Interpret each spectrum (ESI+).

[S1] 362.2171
m/z 91.0548 16 C7H7+; 95.0854 12 C7H11+; 97.0646 77 C6H9O+; 99.0439 100 C5H7O2+; 101.0057 9; 101.0598 35 C5H9O2+; 106.0376 10; 109.1014 14 C8H13+; 111.0497 8; 111.0802 26 C7H11O+; 113.0597 47 C6H9O2+; 115.0754 37 C6H11O2+; 119.0854 24 C9H11+; 120.0885 11; 122.1386 9; 123.0810 29 C8H11O+; 131.0708 13 C6H11O3+; 144.1651 9; 157.0853 18 C8H13O3+; 163.1486 10 C12H19+; 269.3035 15; 344.2539 9
-> Ion C17H32NO7+, likely [M+NH4]+ of C17H28O7; structure open. tR 629 s.

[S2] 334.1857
m/z 95.0855 25 C7H11+; 97.0647 100 C6H9O+; 99.0441 91 C5H7O2+; 101.0598 47 C5H9O2+; 109.0651 46 C7H9O+; 111.0800 24 C7H11O+; 113.0605 32 C6H9O2+; 115.0757 40 C6H11O2+; 119.0857 33 C9H11+; 120.0890 33; 121.1010 21 C9H13+; 123.0808 53 C8H11O+; 131.0705 49 C6H11O3+; 136.9692 20; 155.1051 21; 169.0856 51 C9H13O3+; 274.1794 42; 316.1541 19; 316.1907 29; 316.2664 19
-> Best ion formula, uncertain: C15H28NO7+. The call may need more than this one scan. tR 629 s.

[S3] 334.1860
m/z 95.0857 35 C7H11+; 97.0646 96 C6H9O+; 99.0440 70 C5H7O2+; 101.0598 52 C5H9O2+; 109.0648 43 C7H9O+; 109.1014 45 C8H13+; 111.0805 34 C7H11O+; 113.0598 46 C6H9O2+; 115.0750 38 C6H11O2+; 119.0856 27 C9H11+; 120.0890 45; 123.0807 42 C8H11O+; 131.0705 43 C6H11O3+; 145.9504 24; 149.0598 31 C9H9O2+; 169.0864 41 C9H13O3+; 192.0179 22; 207.7644 22; 240.1486 22; 272.0664 21; 274.1820 34; 304.1549 22; 316.1901 43; 316.2250 23; 317.2835 100
-> Best ion formula, uncertain: C15H28NO7+. The call may need more than this one scan. tR 642 s.

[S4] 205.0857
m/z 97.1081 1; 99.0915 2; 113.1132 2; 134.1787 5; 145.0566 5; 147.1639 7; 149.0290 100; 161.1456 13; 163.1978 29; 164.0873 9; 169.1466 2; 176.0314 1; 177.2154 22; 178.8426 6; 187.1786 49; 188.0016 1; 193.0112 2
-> Best ion formula, uncertain: C12H13O3+. This scan alone may not settle the call. Some main peaks are unassigned, so the spectrum may be mixed. tR 646 s.

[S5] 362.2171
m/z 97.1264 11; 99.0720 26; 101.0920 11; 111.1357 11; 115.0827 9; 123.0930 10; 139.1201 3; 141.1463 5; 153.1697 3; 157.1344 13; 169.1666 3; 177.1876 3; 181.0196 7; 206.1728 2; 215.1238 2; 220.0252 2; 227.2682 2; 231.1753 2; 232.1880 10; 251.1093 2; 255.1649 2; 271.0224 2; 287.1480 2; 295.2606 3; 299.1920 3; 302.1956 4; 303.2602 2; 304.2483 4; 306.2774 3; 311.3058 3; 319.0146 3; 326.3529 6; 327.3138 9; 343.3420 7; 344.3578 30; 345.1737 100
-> The ion is C17H32NO7+. This scan alone may not settle the call. Some main peaks are unassigned, so the spectrum may be mixed. tR 629 s.

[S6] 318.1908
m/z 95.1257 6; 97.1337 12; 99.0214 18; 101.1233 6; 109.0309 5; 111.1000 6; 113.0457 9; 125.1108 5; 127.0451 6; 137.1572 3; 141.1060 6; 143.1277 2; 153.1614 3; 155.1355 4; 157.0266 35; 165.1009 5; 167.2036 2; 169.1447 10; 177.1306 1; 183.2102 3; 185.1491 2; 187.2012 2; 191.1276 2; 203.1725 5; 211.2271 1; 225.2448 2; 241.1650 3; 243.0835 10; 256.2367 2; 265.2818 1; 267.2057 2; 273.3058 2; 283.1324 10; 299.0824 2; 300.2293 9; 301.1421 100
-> The ion is C15H28NO6+. This scan alone may not settle the call. Some main peaks are unassigned, so the spectrum may be mixed. tR 633 s.

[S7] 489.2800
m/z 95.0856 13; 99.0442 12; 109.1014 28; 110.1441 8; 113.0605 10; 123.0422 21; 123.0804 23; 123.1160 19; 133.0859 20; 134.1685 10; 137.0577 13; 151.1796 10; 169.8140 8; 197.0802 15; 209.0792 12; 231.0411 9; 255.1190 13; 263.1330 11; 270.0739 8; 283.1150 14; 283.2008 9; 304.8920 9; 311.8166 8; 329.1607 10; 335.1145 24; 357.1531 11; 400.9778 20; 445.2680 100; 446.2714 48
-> By mass alone: 133.0859 C6H13O3+, 123.0804 C8H11O+, 109.1014 C8H13+, 99.0442 C5H7O2+, 95.0856 C7H11+. No confident formula. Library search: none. tR 621 s.

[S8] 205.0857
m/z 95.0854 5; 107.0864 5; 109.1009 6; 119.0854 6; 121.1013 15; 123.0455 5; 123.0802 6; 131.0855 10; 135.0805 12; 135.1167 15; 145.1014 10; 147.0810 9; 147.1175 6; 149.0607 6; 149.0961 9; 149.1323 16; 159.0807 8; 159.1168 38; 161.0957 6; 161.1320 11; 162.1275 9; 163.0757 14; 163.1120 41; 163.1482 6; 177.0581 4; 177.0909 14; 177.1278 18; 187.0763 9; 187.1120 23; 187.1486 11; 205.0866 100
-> Best ion formula, uncertain: C12H13O3+. This scan alone may not settle the call. tR 645 s.

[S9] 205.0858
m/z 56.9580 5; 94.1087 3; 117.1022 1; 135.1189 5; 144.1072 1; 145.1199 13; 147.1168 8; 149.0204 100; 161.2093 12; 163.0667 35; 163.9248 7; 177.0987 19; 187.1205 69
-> Best ion formula, uncertain: C12H13O3+. This scan alone may not settle the call. Some main peaks are unassigned, so the spectrum may be mixed. tR 634 s.

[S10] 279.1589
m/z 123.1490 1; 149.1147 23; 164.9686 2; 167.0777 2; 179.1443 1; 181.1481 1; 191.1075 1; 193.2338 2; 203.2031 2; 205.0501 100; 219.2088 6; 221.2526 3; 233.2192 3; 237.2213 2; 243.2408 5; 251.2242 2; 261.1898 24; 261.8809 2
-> The ion is C16H23O4+. This scan alone may not settle the call. Some main peaks are unassigned, so the spectrum may be mixed. tR 641 s.

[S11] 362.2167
m/z 95.0853 21 C7H11+; 97.0646 62 C6H9O+; 99.0439 100 C5H7O2+; 101.0597 32 C5H9O2+; 109.1005 10 C8H13+; 111.0804 24 C7H11O+; 113.0600 49 C6H9O2+; 115.0751 33 C6H11O2+; 119.0858 19 C9H11+; 123.0806 28 C8H11O+; 129.8973 9; 131.0027 8; 131.0702 18 C6H11O3+; 132.1375 11; 141.0912 13 C8H13O2+; 157.0860 27 C8H13O3+; 158.9770 9; 230.8132 8; 238.1867 7; 269.3002 10; 306.1260 31; 344.2570 10; 344.2976 8
-> Best ion formula, uncertain: C17H32NO7+. tR 644 s.

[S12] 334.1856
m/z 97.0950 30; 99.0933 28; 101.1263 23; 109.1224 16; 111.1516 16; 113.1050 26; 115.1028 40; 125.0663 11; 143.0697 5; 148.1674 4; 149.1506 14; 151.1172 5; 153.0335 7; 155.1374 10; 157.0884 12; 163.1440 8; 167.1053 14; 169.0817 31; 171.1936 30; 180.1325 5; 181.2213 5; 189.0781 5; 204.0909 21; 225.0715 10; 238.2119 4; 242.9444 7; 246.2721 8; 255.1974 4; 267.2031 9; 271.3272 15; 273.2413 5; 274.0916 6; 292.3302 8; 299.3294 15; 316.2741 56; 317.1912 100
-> The ion is C15H28NO7+. This scan alone may not settle the call. Some main peaks are unassigned, so the spectrum may be mixed. tR 621 s.

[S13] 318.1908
m/z 95.0852 7 C7H11+; 97.0647 46 C6H9O+; 99.0439 100 C5H7O2+; 99.0803 2; 101.0593 11 C5H9O2+; 107.0859 2; 109.0654 5 C7H9O+; 109.1007 3; 111.0444 4 C6H7O2+; 111.0808 3; 113.0597 13 C6H9O2+; 115.0754 35 C6H11O2+; 121.1011 3; 123.0802 9 C8H11O+; 125.0600 4 C7H9O2+; 127.0754 6 C7H11O2+; 137.0975 4; 141.0915 8 C8H13O2+; 143.0708 3; 145.0493 5 C6H9O4+; 153.0916 3; 155.0698 2; 157.0859 37 C8H13O3+; 165.0920 4; 169.0862 6 C9H13O3+; 181.0634 2; 193.9781 2; 218.7521 2; 262.8217 2; 276.0056 3; 277.7854 2; 315.7050 2
-> Ion C15H28NO6+, likely [M+NH4]+ of C15H24O6; structure open. tR 632 s.
Candidates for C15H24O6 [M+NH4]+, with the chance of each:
CC=COC1C(C2COC(C)(C)O2)OC2OC(C)(C)OC21 (0.11)
none of these (0.89)

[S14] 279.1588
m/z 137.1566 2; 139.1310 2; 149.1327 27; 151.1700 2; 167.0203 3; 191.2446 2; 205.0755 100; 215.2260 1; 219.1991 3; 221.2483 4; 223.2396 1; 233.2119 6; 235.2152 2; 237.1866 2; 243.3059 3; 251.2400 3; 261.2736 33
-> The ion is C16H23O4+. This scan alone may not settle the call. Some main peaks are unassigned, so the spectrum may be mixed. tR 628 s.

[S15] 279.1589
m/z 95.0855 4; 104.9946 3; 109.0640 4; 109.1009 5 C8H13+; 111.0800 3; 121.1012 5 C9H13+; 123.0804 6 C8H11O+; 137.0964 12 C9H13O+; 139.1119 4 C9H15O+; 145.9710 3; 149.0236 100 C8H5O3+; 149.1326 4 C11H17+; 151.1103 4; 159.8280 3; 188.1072 3; 191.1052 5; 219.1033 4; 221.1188 6; 233.1183 3; 243.2100 4; 259.7126 3; 261.1847 4; 261.2219 8; 279.1566 40 precursor
-> Ion C16H23O4+, likely [M+H]+ of C16H22O4; structure open. tR 641 s.
Candidates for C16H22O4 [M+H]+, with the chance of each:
Dibutyl phthalate, CCCCOC(=O)c1ccccc1C(=O)OCCCC (0.09)
Diisobutyl phthalate, CC(C)COC(=O)c1ccccc1C(=O)OCC(C)C (0.04)
Octyl hydrogen phthalate, CCCCCCCCOC(=O)c1ccccc1C(=O)O (0.03)
none of these (0.84)

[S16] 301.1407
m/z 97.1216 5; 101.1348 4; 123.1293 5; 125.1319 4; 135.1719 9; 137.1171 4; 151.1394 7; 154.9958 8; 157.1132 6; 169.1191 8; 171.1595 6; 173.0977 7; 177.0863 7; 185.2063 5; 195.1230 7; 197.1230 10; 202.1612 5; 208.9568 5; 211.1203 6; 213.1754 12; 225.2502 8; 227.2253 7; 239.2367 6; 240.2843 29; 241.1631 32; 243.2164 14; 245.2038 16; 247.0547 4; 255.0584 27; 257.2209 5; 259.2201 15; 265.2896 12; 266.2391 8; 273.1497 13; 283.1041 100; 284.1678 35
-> Best ion formula, uncertain: C16H22NaO4+. This scan alone may not settle the call. Some main peaks are unassigned, so the spectrum may be mixed. tR 643 s.

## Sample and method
Sample origin: Homo sapiens
Mass spectrometer: LTQ Orbitrap Velos
Study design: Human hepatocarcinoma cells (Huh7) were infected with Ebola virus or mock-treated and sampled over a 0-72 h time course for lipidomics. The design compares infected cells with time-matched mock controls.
Extract: chloroform/methanol lipid phase (MPLEx)
Treatment: Ebola virus infection
Material: hepatocarcinoma cell line cells
Method: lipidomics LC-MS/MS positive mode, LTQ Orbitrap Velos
Time: 8 h
Dataset: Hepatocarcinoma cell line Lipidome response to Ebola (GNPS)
